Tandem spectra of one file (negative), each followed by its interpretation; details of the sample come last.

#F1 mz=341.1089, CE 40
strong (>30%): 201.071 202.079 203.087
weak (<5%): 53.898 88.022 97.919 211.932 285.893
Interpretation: Formula candidates: C15H22N2O3PS- (score 0.12, explains 77%). RT = 3.8 min

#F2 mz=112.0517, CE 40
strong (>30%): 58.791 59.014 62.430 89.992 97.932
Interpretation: Best ion formula, uncertain: C4H6N3O-. Much of the strong signal is not assigned to this ion. RT = 4.4 min

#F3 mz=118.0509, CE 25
strong (>30%): 74.025 [C2H4NO2- glycinate] 118.051 [precursor]
medium (5-30%): 72.009 [C2H2NO2- (C2H6O lost)]
Interpretation: [M-H]- of C4H9NO3, probably threonine, CC(O)C(N)C(=O)O. Class: Carboxylic acids and derivatives. RT = 4.1 min.
Structure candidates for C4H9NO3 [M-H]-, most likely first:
- threonine, CC(O)C(N)C(=O)O: 0.80
- 1-amino-1,3-dihydroxybutan-2-one, CC(O)C(=O)C(N)O: 0.04
- other: 0.16

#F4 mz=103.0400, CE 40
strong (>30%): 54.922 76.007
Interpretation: Composition C4H7O3-; not identified further. Another ion of the same compound would help confirm this. RT = 3.9 min

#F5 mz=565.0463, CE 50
strong (>30%): 59.014 [C2H3O2-] 201.071 202.079 203.087
medium (5-30%): 141.017 236.974 [C2H5O13-] 237.092
weak (<5%): 211.770 235.975 299.354
Interpretation: Likely formula C15H24N2O17P2 ([M-H]-, ion C15H23N2O17P2-). Class: Pyrimidine nucleotides. RT = 4.2 min.
Structure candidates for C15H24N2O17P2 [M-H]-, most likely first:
- Uridine diphosphate glucose, O=c1nc(O)ccn1C1OC(COP(=O)(O)OP(=O)(O)OC2OC(CO)C(O)C(O)C2O)C(O)C1O: 0.30
- other: 0.70

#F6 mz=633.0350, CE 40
strong (>30%): 59.014 [C2H3O2-] 141.017 [C4H6NaO4-]
medium (5-30%): 202.079 203.087 223.020 305.023
weak (<5%): 387.027
Interpretation: Best ion formula, uncertain: C16H24N2NaO19P2-. Another ion of the same compound would help confirm this. RT = 4.0 min

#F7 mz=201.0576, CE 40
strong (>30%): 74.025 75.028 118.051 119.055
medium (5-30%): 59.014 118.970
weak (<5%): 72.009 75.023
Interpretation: Fragments with one fitting formula: 59.014 C2H3O2-. The spectrum may be mixed. RT = 4.2 min

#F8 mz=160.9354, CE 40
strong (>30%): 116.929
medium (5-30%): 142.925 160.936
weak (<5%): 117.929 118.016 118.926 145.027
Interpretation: Reads as inorganic or metal-containing ion. RT = 3.1 min

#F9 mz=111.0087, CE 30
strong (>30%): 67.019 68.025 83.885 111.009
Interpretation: Likely formula C5H4O3 ([M-H]-, ion C5H3O3-). RT = 3.6 min

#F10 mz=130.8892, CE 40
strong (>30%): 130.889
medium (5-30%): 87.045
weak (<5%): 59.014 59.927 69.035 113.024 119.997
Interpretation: No confident match or formula. RT = 3.5 min

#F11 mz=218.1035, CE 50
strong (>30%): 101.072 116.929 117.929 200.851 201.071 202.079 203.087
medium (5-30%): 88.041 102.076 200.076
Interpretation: Best ion formula, uncertain: C9H16NO5-. Much of the strong signal is not assigned to this ion. The spectrum may be mixed. RT = 3.5 min

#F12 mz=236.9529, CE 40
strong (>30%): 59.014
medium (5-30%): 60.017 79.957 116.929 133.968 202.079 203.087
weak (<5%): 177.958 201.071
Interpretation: Formula candidates: C6H5O6S2- (score 0.55, explains 55%). The first would be C6H6O6S2 as [M-H]-. The spectrum may be mixed. RT = 3.8 min

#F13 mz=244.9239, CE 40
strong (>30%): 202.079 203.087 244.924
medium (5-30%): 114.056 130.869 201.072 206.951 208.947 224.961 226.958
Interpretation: Losses from the precursor: HCl to 208.947. RT = 3.2 min

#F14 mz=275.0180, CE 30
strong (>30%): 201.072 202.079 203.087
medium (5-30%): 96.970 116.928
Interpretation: Composition C6H12O10P-; not identified further. Much of the strong signal is not assigned to this ion. RT = 4.0 min

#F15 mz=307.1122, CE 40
strong (>30%): 91.056 [C7H7-] 201.071 202.079 203.087 229.135 [C14H17N2O- (CH2O2S lost)]
medium (5-30%): 82.018 83.027 117.035 [C8H5O-] 137.074
Interpretation: Best ion formula, uncertain: C15H19N2O3S-. This spectrum alone may not be enough to confirm it. RT = 3.2 min.
Structure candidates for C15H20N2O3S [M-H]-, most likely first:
- benzylpenilloic acid, CC1(C)SC(CNC(=O)Cc2ccccc2)NC1C(=O)O: 0.45
- other: 0.55

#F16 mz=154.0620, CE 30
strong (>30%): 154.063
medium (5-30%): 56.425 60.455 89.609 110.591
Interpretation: Composition C6H8N3O2-; not identified further. A better scan would help confirm this. RT = 4.4 min

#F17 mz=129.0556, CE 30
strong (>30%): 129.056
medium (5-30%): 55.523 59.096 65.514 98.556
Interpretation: Composition C6H9O3-; not identified further. A better scan would help confirm this. RT = 3.2 min

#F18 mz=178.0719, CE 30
strong (>30%): 52.485 59.014 [C2H3O2-] 67.529 118.052 [C4H8NO3- (C2H4O2 lost)] 120.646 178.072 [precursor]
Interpretation: Composition C6H12NO5-; not identified further. RT = 4.4 min

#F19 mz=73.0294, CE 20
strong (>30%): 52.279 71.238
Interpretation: Composition C3H5O2-; not identified further. Possibly formed in the source. Much of the strong signal is not assigned to this ion. RT = 3.4 min

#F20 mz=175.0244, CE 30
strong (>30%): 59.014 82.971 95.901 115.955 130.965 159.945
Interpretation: Reads as inorganic or metal-containing ion. RT = 3.7 min

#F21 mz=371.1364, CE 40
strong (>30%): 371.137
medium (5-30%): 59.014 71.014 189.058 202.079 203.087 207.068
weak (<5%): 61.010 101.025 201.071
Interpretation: Fragments with one fitting formula: 101.025 C4H5O3-, 71.014 C3H3O2-, 59.014 C2H3O2-. RT = 3.3 min

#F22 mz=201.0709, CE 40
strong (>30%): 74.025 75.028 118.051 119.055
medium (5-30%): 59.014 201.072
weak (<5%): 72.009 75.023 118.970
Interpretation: Fragments with one fitting formula: 74.025 C2H4NO2-, 59.014 C2H3O2-. Commonly read as 74.025 (glycinate), though other structures fit. RT = 4.1 min

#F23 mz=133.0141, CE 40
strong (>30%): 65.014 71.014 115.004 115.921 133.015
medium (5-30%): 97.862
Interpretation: Composition C4H5O5-; not identified further. RT = 3.3 min

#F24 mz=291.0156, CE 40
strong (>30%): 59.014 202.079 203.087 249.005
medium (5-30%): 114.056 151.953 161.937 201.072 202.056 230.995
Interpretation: Losses from the precursor: C2H2O to 249.005, C2H4O2 to 230.995. Fragments with one fitting formula: 59.014 C2H3O2-. RT = 3.2 min

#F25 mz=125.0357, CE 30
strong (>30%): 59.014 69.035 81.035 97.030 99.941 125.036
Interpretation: Likely formula C5H6N2O2 ([M-H]-, ion C5H5N2O2-). RT = 3.6 min

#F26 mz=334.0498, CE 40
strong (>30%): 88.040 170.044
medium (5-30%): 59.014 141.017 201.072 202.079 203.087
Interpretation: Fragments with one fitting formula: 88.040 C3H6NO2-, 59.014 C2H3O2-. RT = 4.1 min

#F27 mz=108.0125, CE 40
strong (>30%): 63.962
medium (5-30%): 64.970 [HO2S- (C2H5N lost)] 108.012 [precursor]
Interpretation: [M-H]- of C2H7NO2S; best candidate, uncertain: Hypotaurine, NCCS(=O)O. RT = 4.2 min.
Structure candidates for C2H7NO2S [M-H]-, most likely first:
- Hypotaurine, NCCS(=O)O: 0.69
- [methyl(sulfino)amino]methane, CN(C)S(=O)O: 0.11
- CCN[SH](=O)=O: 0.11
- other: 0.09

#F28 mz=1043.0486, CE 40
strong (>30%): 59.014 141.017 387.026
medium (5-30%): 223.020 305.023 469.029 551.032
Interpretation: Likely salt cluster ion: C26H39O26Na12-. RT = 4.1 min

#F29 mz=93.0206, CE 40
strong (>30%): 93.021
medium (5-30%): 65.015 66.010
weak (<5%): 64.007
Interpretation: Likely formula C3H2N4 ([M-H]-, ion C3HN4-). RT = 4.1 min

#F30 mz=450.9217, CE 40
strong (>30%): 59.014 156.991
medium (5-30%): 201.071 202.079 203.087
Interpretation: Formula candidates: C10H8ClO16S- (score 0.09, explains 57%). Fragments with one fitting formula: 59.014 C2H3O2-. RT = 3.6 min

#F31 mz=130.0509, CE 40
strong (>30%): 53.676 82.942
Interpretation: Best ion formula, uncertain: C5H8NO3-. Another ion of the same compound would help confirm this. RT = 4.4 min

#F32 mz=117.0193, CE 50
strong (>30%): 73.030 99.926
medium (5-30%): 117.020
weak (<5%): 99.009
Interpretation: Composition C4H5O4-; not identified further. The spectrum may be mixed. RT = 3.5 min

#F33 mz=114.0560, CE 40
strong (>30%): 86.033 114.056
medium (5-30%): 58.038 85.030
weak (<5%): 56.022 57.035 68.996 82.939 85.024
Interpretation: Best ion formula, uncertain: C5H8NO2-. A better scan would help confirm this. The spectrum may be mixed. RT = 3.6 min

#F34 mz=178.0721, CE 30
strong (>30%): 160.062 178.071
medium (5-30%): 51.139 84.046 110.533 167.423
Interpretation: Composition C6H12NO5-; not identified further. A better scan would help confirm this. RT = 4.5 min

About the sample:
Instrument: Thermo Orbitrap Exploris 120
Run details: run type: pooled QC; material: Colon; chromatography: HILIC; Atlantis Premier BEH Z-HILIC Column (2.1 × 100 mm, 1.7 μm)
Data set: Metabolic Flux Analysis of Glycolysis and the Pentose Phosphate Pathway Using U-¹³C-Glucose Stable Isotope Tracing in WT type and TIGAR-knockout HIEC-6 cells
